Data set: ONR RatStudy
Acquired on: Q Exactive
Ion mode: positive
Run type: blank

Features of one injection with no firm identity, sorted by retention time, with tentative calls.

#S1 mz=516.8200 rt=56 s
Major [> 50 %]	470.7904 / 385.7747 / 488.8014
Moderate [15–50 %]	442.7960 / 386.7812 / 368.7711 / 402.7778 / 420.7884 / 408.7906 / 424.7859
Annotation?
Reads as inorganic or metal-containing ion.

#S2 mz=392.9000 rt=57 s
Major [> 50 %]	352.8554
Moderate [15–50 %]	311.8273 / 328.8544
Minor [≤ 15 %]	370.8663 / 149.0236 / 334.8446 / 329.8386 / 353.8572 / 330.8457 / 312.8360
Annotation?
Reads as inorganic or metal-containing ion.

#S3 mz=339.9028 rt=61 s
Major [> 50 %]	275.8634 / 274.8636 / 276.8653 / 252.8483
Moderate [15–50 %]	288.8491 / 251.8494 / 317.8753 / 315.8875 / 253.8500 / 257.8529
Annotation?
Reads as inorganic or metal-containing ion.

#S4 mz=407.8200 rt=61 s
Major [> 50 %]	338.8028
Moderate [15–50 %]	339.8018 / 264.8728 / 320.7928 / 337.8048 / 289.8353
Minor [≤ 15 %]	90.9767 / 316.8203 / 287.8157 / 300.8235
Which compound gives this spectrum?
Reads as inorganic or metal-containing ion.

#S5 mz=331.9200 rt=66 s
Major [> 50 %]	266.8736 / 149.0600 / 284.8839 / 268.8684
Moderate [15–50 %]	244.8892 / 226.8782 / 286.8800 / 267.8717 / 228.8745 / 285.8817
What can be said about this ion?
Reads as inorganic or metal-containing ion.

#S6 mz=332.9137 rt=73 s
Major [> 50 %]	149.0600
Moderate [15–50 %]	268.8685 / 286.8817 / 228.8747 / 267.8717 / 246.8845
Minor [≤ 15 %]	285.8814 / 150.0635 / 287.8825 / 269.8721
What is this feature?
Reads as inorganic or metal-containing ion.

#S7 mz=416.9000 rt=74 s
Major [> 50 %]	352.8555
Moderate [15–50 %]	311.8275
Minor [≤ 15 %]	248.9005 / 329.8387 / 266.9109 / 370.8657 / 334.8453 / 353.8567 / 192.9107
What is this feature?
Reads as inorganic or metal-containing ion.

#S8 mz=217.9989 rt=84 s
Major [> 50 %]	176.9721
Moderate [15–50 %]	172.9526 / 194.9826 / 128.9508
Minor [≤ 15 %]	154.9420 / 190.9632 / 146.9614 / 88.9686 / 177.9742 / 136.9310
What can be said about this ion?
Reads as inorganic or metal-containing ion.
